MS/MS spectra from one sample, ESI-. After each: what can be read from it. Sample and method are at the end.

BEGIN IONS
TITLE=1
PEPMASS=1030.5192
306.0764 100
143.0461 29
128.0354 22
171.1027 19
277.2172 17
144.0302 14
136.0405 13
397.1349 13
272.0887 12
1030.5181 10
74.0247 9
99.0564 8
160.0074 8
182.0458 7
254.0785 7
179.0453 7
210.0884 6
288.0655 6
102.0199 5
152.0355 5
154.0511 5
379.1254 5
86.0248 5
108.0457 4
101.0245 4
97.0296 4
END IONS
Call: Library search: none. Formula: undetermined. By mass alone: 136.0405 C7H6NO2-, 128.0354 C5H6NO3-, 102.0199 C3H4NO3-, 99.0564 C4H7N2O-, 74.0247 C2H4NO2-. Collision energy 27.5.

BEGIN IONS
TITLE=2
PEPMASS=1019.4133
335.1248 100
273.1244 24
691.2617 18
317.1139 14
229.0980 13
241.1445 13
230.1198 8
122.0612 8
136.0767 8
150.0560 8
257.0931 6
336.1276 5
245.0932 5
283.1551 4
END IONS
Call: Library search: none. Formula: undetermined. By mass alone: 150.0560 C8H8NO2-, 136.0767 C8H10NO-, 122.0612 C7H8NO-. Collision energy 27.5.

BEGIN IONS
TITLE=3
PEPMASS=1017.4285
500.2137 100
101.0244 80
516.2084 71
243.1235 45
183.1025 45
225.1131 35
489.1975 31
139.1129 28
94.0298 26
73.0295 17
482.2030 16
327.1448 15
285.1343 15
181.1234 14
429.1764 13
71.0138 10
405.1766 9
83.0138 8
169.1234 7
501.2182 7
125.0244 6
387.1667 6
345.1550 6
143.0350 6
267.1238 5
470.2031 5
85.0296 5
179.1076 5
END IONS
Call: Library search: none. Formula: undetermined. By mass alone: 139.1129 C9H15O-, 125.0244 C6H5O3-, 101.0244 C4H5O3-, 94.0298 C5H4NO-, 83.0138 C4H3O2-, 73.0295 C3H5O2-, 71.0138 C3H3O2-. Collision energy 27.5.

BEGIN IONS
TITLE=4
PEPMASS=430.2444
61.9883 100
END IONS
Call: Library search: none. Tentative formulas, best first: C21H36NO8- (score 0.77, explains 59%). Collision energy 27.5.

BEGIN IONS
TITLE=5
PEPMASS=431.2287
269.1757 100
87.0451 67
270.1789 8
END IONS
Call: Likely formula C21H36O9 ([M-H]-, ion C21H35O9-). Collision energy 27.5.

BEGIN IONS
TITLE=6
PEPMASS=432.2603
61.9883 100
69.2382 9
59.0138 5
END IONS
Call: Tentative composition C21H38NO8-. Collision energy 27.5.
Peak formulas, by exact mass: 59.0138 C2H3O2-

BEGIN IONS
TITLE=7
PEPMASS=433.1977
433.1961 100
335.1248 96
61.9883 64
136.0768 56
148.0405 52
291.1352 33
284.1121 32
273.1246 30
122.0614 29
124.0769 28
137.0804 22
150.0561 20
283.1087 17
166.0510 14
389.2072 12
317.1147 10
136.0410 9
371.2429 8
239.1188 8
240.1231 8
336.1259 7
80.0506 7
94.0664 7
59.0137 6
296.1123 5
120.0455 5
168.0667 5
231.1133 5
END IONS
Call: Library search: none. Formula: undetermined. By mass alone: 166.0510 C8H8NO3-, 150.0561 C8H8NO2-, 148.0405 C8H6NO2-, 136.0768 C8H10NO-, 124.0769 C7H10NO-, 122.0614 C7H8NO-, 120.0455 C7H6NO-, 94.0664 C6H8N-, 80.0506 C5H6N-, 59.0137 C2H3O2-. Collision energy 27.5.

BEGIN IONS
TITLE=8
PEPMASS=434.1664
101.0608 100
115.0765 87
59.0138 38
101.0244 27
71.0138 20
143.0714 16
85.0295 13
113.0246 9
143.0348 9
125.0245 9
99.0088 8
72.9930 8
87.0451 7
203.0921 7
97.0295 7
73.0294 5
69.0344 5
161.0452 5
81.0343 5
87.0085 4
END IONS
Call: Likely formula C18H29NO11 ([M-H]-, ion C18H28NO11-). Collision energy 27.5.
Peak formulas, by exact mass: 59.0138 C2H3O2- | 69.0344 C4H5O- | 71.0138 C3H3O2- | 72.9930 C2HO3- | 73.0294 C3H5O2- | 81.0343 C5H5O- | 85.0295 C4H5O2- | 87.0085 C3H3O3- | 87.0451 C4H7O2- | 97.0295 C5H5O2- | 99.0088 C4H3O3- | 101.0244 C4H5O3- | 101.0608 C5H9O2- | 113.0246 C5H5O3- | 115.0765 C6H11O2- | 125.0245 C6H5O3- | 143.0348 C6H7O4- | 143.0714 C7H11O3- | 161.0452 C6H9O5-

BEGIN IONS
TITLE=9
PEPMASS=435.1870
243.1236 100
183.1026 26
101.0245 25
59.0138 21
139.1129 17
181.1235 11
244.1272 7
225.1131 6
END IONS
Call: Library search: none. Formula: undetermined. By mass alone: 139.1129 C9H15O-, 101.0245 C4H5O3-, 59.0138 C2H3O2-. Collision energy 27.5.

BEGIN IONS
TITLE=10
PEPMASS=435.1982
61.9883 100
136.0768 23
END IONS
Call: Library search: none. Tentative formulas, best first: C18H31N2O10- (score 0.57, explains 75%). By mass alone: 136.0768 C8H10NO-. Collision energy 27.5.

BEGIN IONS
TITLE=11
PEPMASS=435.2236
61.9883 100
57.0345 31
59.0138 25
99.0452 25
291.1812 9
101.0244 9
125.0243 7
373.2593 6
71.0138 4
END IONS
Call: Tentative composition C20H35O10-. This spectrum alone may not be enough to confirm it. Much of the strong signal is not assigned to this ion. Collision energy 27.5.

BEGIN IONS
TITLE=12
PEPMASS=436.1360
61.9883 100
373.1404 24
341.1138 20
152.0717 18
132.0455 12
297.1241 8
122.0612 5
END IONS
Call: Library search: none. Formula: undetermined. By mass alone: 152.0717 C8H10NO2-, 132.0455 C8H6NO-, 122.0612 C7H8NO-. Collision energy 27.5.

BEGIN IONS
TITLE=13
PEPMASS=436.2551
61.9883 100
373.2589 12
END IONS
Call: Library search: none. Tentative formulas, best first: C20H38NO9- (score 0.81, explains 70%). Collision energy 27.5.

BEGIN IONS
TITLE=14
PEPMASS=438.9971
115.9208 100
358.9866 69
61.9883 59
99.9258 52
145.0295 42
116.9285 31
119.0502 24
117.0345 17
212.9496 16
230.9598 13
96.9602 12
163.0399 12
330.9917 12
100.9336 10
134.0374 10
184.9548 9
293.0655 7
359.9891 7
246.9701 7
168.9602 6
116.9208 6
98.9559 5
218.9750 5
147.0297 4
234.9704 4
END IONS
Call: Reads as inorganic or metal-containing ion. Collision energy 27.5.

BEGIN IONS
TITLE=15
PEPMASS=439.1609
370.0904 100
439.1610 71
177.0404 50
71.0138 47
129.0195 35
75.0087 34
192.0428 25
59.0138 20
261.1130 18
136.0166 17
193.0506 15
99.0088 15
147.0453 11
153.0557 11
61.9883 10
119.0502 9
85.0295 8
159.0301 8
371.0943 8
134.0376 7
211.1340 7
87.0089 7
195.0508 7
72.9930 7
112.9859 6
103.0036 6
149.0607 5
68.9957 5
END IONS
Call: Likely formula C21H28O10 ([M-H]-, ion C21H27O10-). Collision energy 27.5.
Peak formulas, by exact mass: 59.0138 C2H3O2- | 71.0138 C3H3O2- | 72.9930 C2HO3- | 75.0087 C2H3O3- | 85.0295 C4H5O2- | 87.0089 C3H3O3- | 99.0088 C4H3O3- | 103.0036 C3H3O4- | 119.0502 C8H7O- | 129.0195 C5H5O4- | 136.0166 C7H4O3-• | 147.0453 C9H7O2- | 149.0607 C9H9O2- | 153.0557 C8H9O3- | 159.0301 C6H7O5- | 177.0404 C6H9O6- | 192.0428 C10H8O4-• | 193.0506 C10H9O4- | 195.0508 C6H11O7- | 211.1340 C12H19O3- | 439.1610 precursor

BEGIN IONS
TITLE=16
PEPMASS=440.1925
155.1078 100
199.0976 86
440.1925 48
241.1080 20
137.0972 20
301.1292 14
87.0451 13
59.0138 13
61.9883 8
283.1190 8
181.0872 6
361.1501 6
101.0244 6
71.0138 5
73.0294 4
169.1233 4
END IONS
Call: Tentative composition C21H30NO9-. Collision energy 27.5.
Peak formulas, by exact mass: 59.0138 C2H3O2- | 71.0138 C3H3O2- | 73.0294 C3H5O2- | 87.0451 C4H7O2- | 101.0244 C4H5O3- | 137.0972 C9H13O- | 155.1078 C9H15O2- | 169.1233 C10H17O2- | 181.0872 C10H13O3- | 199.0976 C10H15O4- | 241.1080 C12H17O5- | 283.1190 C14H19O6- | 301.1292 C14H21O7- | 440.1925 precursor

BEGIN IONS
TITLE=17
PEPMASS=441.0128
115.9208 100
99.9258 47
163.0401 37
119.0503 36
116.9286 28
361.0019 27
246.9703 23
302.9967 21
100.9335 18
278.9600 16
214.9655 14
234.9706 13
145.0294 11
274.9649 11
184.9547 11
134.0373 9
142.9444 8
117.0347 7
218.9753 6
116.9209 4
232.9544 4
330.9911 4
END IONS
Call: Reads as inorganic or metal-containing ion. Collision energy 27.5.

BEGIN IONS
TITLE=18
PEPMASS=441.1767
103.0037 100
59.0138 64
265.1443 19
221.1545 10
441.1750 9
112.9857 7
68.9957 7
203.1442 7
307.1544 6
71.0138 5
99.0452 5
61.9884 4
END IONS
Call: Tentative composition C21H29O10-. Collision energy 27.5.
Peak formulas, by exact mass: 59.0138 C2H3O2- | 71.0138 C3H3O2- | 99.0452 C5H7O2- | 103.0037 C3H3O4- | 203.1442 C14H19O- | 221.1545 C14H21O2- | 441.1750 precursor

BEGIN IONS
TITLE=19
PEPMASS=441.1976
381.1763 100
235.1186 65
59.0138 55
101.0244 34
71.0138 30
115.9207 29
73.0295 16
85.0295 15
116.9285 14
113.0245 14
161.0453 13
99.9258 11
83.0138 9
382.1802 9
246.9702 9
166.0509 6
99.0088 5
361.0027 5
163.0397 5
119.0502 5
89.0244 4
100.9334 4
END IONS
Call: Likely formula C16H30O10 ([M+CH3COO]-, ion C18H33O12-). Collision energy 27.5.
Peak formulas, by exact mass: 59.0138 C2H3O2- | 71.0138 C3H3O2- | 73.0295 C3H5O2- | 83.0138 C4H3O2- | 85.0295 C4H5O2- | 89.0244 C3H5O3- | 99.0088 C4H3O3- | 101.0244 C4H5O3- | 113.0245 C5H5O3- | 119.0502 C8H7O- | 161.0453 C6H9O5- | 163.0397 C9H7O3- | 235.1186 C10H19O6-
Possible structures for C16H30O10 [M+CH3COO]- (probability): CC(C)COC1OC(COC2OC(C)C(O)C(O)C2O)C(O)C(O)C1O (in silico), p=9% | CC1OC(OCC2OC(OC(C)(C)C)C(O)C(O)C2O)C(O)C(O)C1O, p=3% | CCC(C)OC1OC(COC2OC(C)C(O)C(O)C2O)C(O)C(O)C1O (in silico), p=3% | something else, p=85%

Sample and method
Species named by the depositors: Sedum alfredii
MS platform: Q Exactive
Study: Reference metabolome of Sedum alfredii, several tissues, redundant spectra removed
